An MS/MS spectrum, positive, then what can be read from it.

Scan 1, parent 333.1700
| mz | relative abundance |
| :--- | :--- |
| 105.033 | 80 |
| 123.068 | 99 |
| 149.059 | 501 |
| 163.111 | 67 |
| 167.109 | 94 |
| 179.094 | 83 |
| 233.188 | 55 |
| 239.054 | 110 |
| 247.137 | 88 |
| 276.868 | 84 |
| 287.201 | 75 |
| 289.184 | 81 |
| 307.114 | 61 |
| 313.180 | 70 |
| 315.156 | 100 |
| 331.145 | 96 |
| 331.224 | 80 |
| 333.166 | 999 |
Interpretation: Best ion formula, uncertain: C17H26NaO5+. Another ion of the same compound would help confirm this. It comes off at 6.2 min.

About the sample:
Source: Cyanobacteria
Instrument: maXis
Preparation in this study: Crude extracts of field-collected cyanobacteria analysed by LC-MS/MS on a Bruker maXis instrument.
Run details: material: field-collected marine cyanobacteria crude extract; method: maXis LC-MS/MS
Data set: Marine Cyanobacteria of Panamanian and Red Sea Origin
